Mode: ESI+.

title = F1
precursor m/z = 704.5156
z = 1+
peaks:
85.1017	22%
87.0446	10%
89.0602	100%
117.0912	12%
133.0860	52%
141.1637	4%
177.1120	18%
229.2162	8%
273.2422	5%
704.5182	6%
Peaks explained: 177.1120 C8H17O4+, 133.0860 C6H13O3+, 117.0912 C6H13O2+, 89.0602 C4H9O2+, 87.0446 C4H7O2+, 85.1017 C6H13+. Tentatively CCCCCCCCCCOCCOCCOCCOCCOCCOCCOCCOCCOCCOCCOCCOCCO or a related isomer (C34H70O13, [M+NH4]+). Confidence 0.54. RT = 6.6 min.
Structure candidates for C34H70O13 [M+NH4]+, most likely first: CCCCCCCCCCOCCOCCOCCOCCOCCOCCOCCOCCOCCOCCOCCOCCO (54%); not listed (46%)

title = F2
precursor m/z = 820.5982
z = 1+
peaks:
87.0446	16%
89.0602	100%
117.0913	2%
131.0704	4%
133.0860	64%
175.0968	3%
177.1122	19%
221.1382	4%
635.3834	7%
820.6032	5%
Likely formula C40H82O15 ([M+NH4]+, ion C40H86NO15+). A better scan would help confirm this. Confidence 0.80. RT = 6.7 min.
Structure candidates for C40H82O15 [M+NH4]+, most likely first: CCCCCCCCCCCCOCCOCCOCCOCCOCCOCCOCCOCCOCCOCCOCCOCCOCCOCCO (39%); not listed (61%)

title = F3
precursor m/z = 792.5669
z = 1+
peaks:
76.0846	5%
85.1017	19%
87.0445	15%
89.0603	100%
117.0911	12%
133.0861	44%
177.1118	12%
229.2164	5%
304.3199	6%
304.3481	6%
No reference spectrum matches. No confident formula. By mass alone: 133.0861 C6H13O3+, 117.0911 C6H13O2+, 89.0603 C4H9O2+, 87.0445 C4H7O2+, 85.1017 C6H13+. Commonly read as 133.0861 (polyethylene glycol unit), 89.0603 (polyethylene glycol unit), though other structures fit. RT = 6.6 min

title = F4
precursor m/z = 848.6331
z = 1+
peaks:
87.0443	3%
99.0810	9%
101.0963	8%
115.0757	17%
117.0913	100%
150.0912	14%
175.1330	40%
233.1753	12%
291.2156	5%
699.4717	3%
Fragments: 175.1330 C9H19O3+, 117.0913 C6H13O2+, 115.0757 C6H11O2+. [M+NH4]+ of C42H86O15, probably CC(O)COC(C)COC(C)COC(C)COC(C)COC(C)COC(C)COC(C)COC(C)COC(C)COC(C)COC(C)COC(C)COC(C)CO. Confidence 0.77. RT = 6.6 min.
Structure candidates for C42H86O15 [M+NH4]+, most likely first: CC(O)COC(C)COC(C)COC(C)COC(C)COC(C)COC(C)COC(C)COC(C)COC(C)COC(C)COC(C)COC(C)COC(C)CO (77%); not listed (23%)

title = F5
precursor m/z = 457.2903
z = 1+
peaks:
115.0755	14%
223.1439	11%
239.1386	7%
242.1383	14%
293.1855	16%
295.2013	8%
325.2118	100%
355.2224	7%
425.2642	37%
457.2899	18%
Peaks explained: 425.2642 C22H37N2O6+, 325.2118 C17H29N2O4+. Ion formula probably C23H41N2O7+. Confidence 0.68. RT = 6.7 min

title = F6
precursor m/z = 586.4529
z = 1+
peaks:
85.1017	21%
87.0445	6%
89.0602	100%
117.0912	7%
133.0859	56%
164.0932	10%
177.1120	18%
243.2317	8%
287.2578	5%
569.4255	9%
Fragment formulas: 569.4255 C29H61O10+, 243.2317 C15H31O2+, 177.1120 C8H17O4+, 133.0859 C6H13O3+, 89.0602 C4H9O2+, 85.1017 C6H13+. Tentatively CCCCCCCCCCCOCCOCCOCCOCCOCCOCCOCCOCCOCCO or a related isomer (C29H60O10, [M+NH4]+). Likely class: Organooxygen compounds. Confidence 0.60. RT = 6.8 min.
Structure candidates for C29H60O10 [M+NH4]+, most likely first: CCCCCCCCCCCOCCOCCOCCOCCOCCOCCOCCOCCOCCO (60%); not listed (40%)

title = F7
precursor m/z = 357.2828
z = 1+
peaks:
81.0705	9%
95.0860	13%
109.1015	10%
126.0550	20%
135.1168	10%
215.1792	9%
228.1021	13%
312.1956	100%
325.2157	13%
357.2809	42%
Ion formula probably C20H38NO4+. The selected precursor is its M+1 isotope peak. RT = 6.6 min

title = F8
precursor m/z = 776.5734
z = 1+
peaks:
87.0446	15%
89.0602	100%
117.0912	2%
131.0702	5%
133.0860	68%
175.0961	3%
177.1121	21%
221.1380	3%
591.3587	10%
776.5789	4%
Fragments: 591.3587 C26H55O14+, 177.1121 C8H17O4+, 133.0860 C6H13O3+, 131.0702 C6H11O3+, 89.0602 C4H9O2+, 87.0446 C4H7O2+. Ion formula probably C38H82NO14+. Likely class: Organooxygen compounds. Confidence 0.50. RT = 6.7 min.
Structure candidates for C38H78O14 [M+NH4]+, most likely first: CCCCCCCCCCCCOCCOCCOCCOCCOCCOCCOCCOCCOCCOCCOCCOCCOCCO (42%); not listed (58%)

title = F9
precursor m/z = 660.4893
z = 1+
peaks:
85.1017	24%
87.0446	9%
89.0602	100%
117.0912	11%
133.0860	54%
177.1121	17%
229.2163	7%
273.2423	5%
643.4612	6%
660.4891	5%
Main product ions: 177.1121 C8H17O4+, 133.0860 C6H13O3+, 117.0912 C6H13O2+, 89.0602 C4H9O2+, 87.0446 C4H7O2+, 85.1017 C6H13+. Tentatively CCCCCCCCCCOCCOCCOCCOCCOCCOCCOCCOCCOCCOCCOCCO or a related isomer (C32H66O12, [M+NH4]+). Confidence 0.59. RT = 6.6 min.
Structure candidates for C32H66O12 [M+NH4]+, most likely first: CCCCCCCCCCOCCOCCOCCOCCOCCOCCOCCOCCOCCOCCOCCO (59%); not listed (41%)

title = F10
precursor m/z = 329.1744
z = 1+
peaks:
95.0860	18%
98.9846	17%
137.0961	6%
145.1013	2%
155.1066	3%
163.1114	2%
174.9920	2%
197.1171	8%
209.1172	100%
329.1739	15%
Peaks explained: 209.1172 C12H17O3+, 197.1171 C11H17O3+, 137.0961 C9H13O+, 95.0860 C7H11+. Likely formula C20H24O4 ([M+H]+, ion C20H25O4+). Confidence 0.89. RT = 6.6 min

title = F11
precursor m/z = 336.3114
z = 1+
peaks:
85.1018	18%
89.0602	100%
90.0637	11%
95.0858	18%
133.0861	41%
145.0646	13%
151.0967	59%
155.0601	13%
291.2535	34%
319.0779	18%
Peaks explained: 291.2535 C16H35O4+, 151.0967 C6H15O4+, 95.0858 C7H11+, 85.1018 C6H13+. [M+NH4]+ of C18H38O4; probably Triethylene Glycol Monododecyl Ether, CCCCCCCCCCCCOCCOCCOCCO or a near isomer. Confidence 0.83. RT = 6.7 min.
Structure candidates for C18H38O4 [M+NH4]+, most likely first: Triethylene Glycol Monododecyl Ether, CCCCCCCCCCCCOCCOCCOCCO (41%); not listed (59%)

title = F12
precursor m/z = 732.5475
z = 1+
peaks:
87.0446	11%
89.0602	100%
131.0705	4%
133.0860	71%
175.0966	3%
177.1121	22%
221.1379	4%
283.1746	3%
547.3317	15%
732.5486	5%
Assigned ions: 177.1121 C8H17O4+, 133.0860 C6H13O3+, 89.0602 C4H9O2+. Tentatively CCCCCCCCCCCCOCCOCCOCCOCCOCCOCCOCCOCCOCCOCCOCCOCCO or a related isomer (C36H74O13, [M+NH4]+). Confidence 0.53. RT = 6.8 min.
Structure candidates for C36H74O13 [M+NH4]+, most likely first: CCCCCCCCCCCCOCCOCCOCCOCCOCCOCCOCCOCCOCCOCCOCCOCCO (53%); not listed (47%)

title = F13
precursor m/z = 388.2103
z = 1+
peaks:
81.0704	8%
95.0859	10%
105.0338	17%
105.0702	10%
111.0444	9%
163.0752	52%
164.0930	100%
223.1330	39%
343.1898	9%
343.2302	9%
Ion formula probably C22H30NO5+. A better scan would help confirm this. Confidence 0.90. RT = 6.8 min

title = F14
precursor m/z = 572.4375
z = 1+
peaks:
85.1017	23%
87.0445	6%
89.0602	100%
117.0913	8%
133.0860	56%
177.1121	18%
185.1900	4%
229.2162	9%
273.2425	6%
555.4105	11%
Fragments: 133.0860 C6H13O3+, 89.0602 C4H9O2+, 85.1017 C6H13+. Tentatively CCCCCCCCCCOCCOCCOCCOCCOCCOCCOCCOCCOCCO or a related isomer (C28H58O10, [M+NH4]+). Confidence 0.52. RT = 6.6 min.
Structure candidates for C28H58O10 [M+NH4]+, most likely first: CCCCCCCCCCOCCOCCOCCOCCOCCOCCOCCOCCOCCO (52%); CC(C)CCCCCCCOCCOCCOCCOCCOCCOCCOCCOCCOCCO (4%); not listed (44%)

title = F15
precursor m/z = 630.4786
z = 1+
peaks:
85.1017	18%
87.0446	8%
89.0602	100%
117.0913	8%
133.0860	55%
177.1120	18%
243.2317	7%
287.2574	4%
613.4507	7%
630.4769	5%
Fragments: 133.0860 C6H13O3+, 89.0602 C4H9O2+. Tentatively CCCCCCCCCCCOCCOCCOCCOCCOCCOCCOCCOCCOCCOCCO or a related isomer (C31H64O11, [M+NH4]+). Confidence 0.58. RT = 6.8 min.
Structure candidates for C31H64O11 [M+NH4]+, most likely first: CCCCCCCCCCCOCCOCCOCCOCCOCCOCCOCCOCCOCCOCCO (58%); not listed (42%)

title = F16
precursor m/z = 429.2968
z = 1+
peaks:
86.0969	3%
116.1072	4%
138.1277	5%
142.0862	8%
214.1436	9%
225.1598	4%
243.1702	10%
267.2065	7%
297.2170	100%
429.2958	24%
Main product ions: 297.2170 C16H29N2O3+, 243.1702 C12H23N2O3+. Likely formula C22H40N2O6 ([M+H]+, ion C22H41N2O6+). Confidence 0.76. RT = 6.7 min

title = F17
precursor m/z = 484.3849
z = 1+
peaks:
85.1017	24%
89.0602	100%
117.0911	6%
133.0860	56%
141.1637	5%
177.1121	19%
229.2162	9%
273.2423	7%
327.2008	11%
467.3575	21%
Peaks explained: 467.3575 C24H51O8+, 133.0860 C6H13O3+, 89.0602 C4H9O2+, 85.1017 C6H13+. Tentatively CCCCCCCCCCOCCOCCOCCOCCOCCOCCOCCO or a related isomer (C24H50O8, [M+NH4]+). Likely class: Organooxygen compounds. Confidence 0.66. RT = 6.7 min.
Structure candidates for C24H50O8 [M+NH4]+, most likely first: CCCCCCCCCCOCCOCCOCCOCCOCCOCCOCCO (66%); not listed (34%)

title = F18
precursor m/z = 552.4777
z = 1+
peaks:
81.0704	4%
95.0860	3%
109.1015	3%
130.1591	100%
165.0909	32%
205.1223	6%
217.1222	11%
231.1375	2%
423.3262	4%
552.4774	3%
Assigned ions: 217.1222 C14H17O2+, 205.1223 C13H17O2+, 165.0909 C10H13O2+, 130.1591 C8H20N+. Ion formula probably C37H62NO2+. Confidence 0.59. RT = 6.7 min

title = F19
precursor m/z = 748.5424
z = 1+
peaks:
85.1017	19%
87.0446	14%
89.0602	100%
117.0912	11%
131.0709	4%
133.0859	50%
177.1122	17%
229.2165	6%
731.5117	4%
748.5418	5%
Fragments: 133.0859 C6H13O3+, 89.0602 C4H9O2+. Tentatively CCCCCCCCCCOCCOCCOCCOCCOCCOCCOCCOCCOCCOCCOCCOCCOCCO or a related isomer (C36H74O14, [M+NH4]+). Likely class: Organooxygen compounds. Confidence 0.58. RT = 6.6 min.
Structure candidates for C36H74O14 [M+NH4]+, most likely first: CCCCCCCCCCOCCOCCOCCOCCOCCOCCOCCOCCOCCOCCOCCOCCOCCO (58%); not listed (42%)

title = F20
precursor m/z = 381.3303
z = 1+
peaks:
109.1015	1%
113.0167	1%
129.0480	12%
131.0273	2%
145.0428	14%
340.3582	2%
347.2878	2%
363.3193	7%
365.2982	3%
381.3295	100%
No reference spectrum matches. No confident formula. Neutral losses: H2O to 363.3193. By mass alone: 109.1015 C8H13+. RT = 6.5 min

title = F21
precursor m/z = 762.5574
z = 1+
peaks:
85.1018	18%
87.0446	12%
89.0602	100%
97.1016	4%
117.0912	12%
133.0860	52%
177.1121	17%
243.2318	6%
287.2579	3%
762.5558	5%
Fragment formulas: 133.0860 C6H13O3+, 89.0602 C4H9O2+, 85.1018 C6H13+. Ion formula probably C37H80NO14+. Likely class: Organooxygen compounds. Confidence 0.60. RT = 6.7 min.
Structure candidates for C37H76O14 [M+NH4]+, most likely first: CCCCCCCCCCOCC(C)OCCOCCOCCOCCOCCOCCOCCOCCOCCOCCOCCOCCO (in silico) (12%); CCCCCCCCCCCOCCOCCOCCOCCOCCOCCOCCOCCOCCOCCOCCOCCOCCO (3%); not listed (85%)

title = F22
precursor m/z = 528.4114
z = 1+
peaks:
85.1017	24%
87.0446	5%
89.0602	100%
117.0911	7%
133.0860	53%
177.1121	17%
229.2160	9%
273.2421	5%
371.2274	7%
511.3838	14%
Fragment formulas: 511.3838 C26H55O9+, 229.2160 C14H29O2+, 177.1121 C8H17O4+, 133.0860 C6H13O3+, 89.0602 C4H9O2+, 85.1017 C6H13+. Tentatively CCCCCCCCCCOCCOCCOCCOCCOCCOCCOCCOCCO or a related isomer (C26H54O9, [M+NH4]+). Likely class: Organooxygen compounds. Confidence 0.70. RT = 6.6 min.
Structure candidates for C26H54O9 [M+NH4]+, most likely first: CCCCCCCCCCOCCOCCOCCOCCOCCOCCOCCOCCO (70%); not listed (30%)

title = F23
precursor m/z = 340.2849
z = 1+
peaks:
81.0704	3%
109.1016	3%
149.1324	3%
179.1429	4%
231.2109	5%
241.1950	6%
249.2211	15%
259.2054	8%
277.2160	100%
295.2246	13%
Peaks explained: 277.2160 C18H29O2+, 259.2054 C18H27O+, 249.2211 C17H29O+, 241.1950 C18H25+. Likely formula C20H34O3 ([M+NH4]+, ion C20H38NO3+). Confidence 0.90. RT = 6.6 min

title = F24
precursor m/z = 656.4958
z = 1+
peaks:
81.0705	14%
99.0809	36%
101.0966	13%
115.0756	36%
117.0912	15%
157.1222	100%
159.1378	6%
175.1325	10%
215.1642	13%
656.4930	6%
Fragments: 157.1222 C9H17O2+, 115.0756 C6H11O2+, 99.0809 C6H11O+. Likely formula C33H66O11 ([M+NH4]+, ion C33H70NO11+). Confidence 0.87. RT = 6.8 min.
Structure candidates for C33H66O11 [M+NH4]+, most likely first: C=CCOCC(C)OCC(C)OCC(C)OCC(C)OCC(C)OCC(C)OCC(C)OCC(C)OCC(C)OCC(C)O (in silico) (15%); C=CCOC(C)COC(C)COC(C)COC(C)COC(C)COC(C)COC(C)COC(C)COC(C)COC(C)CO (in silico) (5%); not listed (80%)

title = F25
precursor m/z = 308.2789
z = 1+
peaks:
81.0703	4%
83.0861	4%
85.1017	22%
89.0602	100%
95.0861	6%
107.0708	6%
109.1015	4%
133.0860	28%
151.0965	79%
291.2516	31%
Peaks explained: 291.2516 C16H35O4+, 151.0965 C6H15O4+, 85.1017 C6H13+. Tentatively 2-[2-(2-decoxyethoxy)ethoxy]ethanol, CCCCCCCCCCOCCOCCOCCO or a related isomer (C16H34O4, [M+NH4]+). Likely class: Organooxygen compounds. Confidence 0.56. RT = 6.7 min.
Structure candidates for C16H34O4 [M+NH4]+, most likely first: 2-[2-(2-decoxyethoxy)ethoxy]ethanol, CCCCCCCCCCOCCOCCOCCO (56%); 2-[2-[2-(8-methylnonoxy)ethoxy]ethoxy]ethanol, CC(C)CCCCCCCOCCOCCOCCO (11%); not listed (33%)

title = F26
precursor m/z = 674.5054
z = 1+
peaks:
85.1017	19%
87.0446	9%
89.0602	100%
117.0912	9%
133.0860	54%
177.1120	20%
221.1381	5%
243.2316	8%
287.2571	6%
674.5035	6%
Fragment formulas: 177.1120 C8H17O4+, 133.0860 C6H13O3+, 89.0602 C4H9O2+. Tentatively CCCCCCCCCCCOCCOCCOCCOCCOCCOCCOCCOCCOCCOCCOCCO or a related isomer (C33H68O12, [M+NH4]+). Confidence 0.62. RT = 6.8 min.
Structure candidates for C33H68O12 [M+NH4]+, most likely first: CCCCCCCCCCCOCCOCCOCCOCCOCCOCCOCCOCCOCCOCCOCCO (62%); not listed (38%)

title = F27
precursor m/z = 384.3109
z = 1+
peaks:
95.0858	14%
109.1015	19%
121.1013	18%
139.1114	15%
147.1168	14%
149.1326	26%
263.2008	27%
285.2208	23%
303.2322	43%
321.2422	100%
Fragments: 321.2422 C20H33O3+, 303.2322 C20H31O2+. Likely formula C22H38O4 ([M+NH4]+, ion C22H42NO4+). Confidence 0.87. RT = 6.6 min

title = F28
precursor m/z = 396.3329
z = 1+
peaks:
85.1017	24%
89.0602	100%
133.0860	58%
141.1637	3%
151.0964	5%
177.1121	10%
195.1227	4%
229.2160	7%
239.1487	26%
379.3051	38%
Peaks explained: 379.3051 C20H43O6+, 133.0860 C6H13O3+, 89.0602 C4H9O2+. Tentatively 2-[2-[2-[2-(2-decoxyethoxy)ethoxy]ethoxy]ethoxy]ethanol, CCCCCCCCCCOCCOCCOCCOCCOCCO or a related isomer (C20H42O6, [M+NH4]+). Confidence 0.51. RT = 6.7 min.
Structure candidates for C20H42O6 [M+NH4]+, most likely first: 2-[2-[2-[2-(2-decoxyethoxy)ethoxy]ethoxy]ethoxy]ethanol, CCCCCCCCCCOCCOCCOCCOCCOCCO (51%); CCCCC(C)CCCCOCCOCCOCCOCCOCCO (6%); CCCCCCC(C)CCOCCOCCOCCOCCOCCO (5%); CC(C)CCCCCCCOCCOCCOCCOCCOCCO (4%); CCCCCC(C)CCCOCCOCCOCCOCCOCCO (4%); not listed (30%)

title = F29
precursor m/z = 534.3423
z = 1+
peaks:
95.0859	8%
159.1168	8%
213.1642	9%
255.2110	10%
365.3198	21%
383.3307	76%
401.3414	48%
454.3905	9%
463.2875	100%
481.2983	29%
Main product ions: 481.2983 C27H45O5S+, 463.2875 C27H43O4S+, 454.3905 C27H52NO4+, 255.2110 C19H27+, 213.1642 C16H21+, 95.0859 C7H11+. Likely formula C27H48O7S ([M+NH4]+, ion C27H52NO7S+). RT = 6.7 min

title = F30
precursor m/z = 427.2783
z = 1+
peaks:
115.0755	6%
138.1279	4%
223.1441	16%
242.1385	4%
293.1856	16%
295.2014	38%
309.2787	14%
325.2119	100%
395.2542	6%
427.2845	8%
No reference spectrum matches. Tentative formulas, best first: C22H39N2O6+ (score 0.08, explains 98%). By mass alone: 115.0755 C6H11O2+. RT = 6.7 min

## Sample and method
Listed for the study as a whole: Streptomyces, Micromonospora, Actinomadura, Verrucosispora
MS platform: Q Exactive
Study design: Marine actinomycete strains isolated from sediments were cultured under identical conditions and their ethyl acetate crude extracts profiled by untargeted LC-MS/MS. The study compares metabolite profiles across strains and genera to assess the influence of taxonomy.
Extract: ethyl acetate
Strain: PTE-029
Medium: medium A1
Material: bacterial culture crude extract
Time: 7 days
Method: Q Exactive, C18, positive mode
Dataset: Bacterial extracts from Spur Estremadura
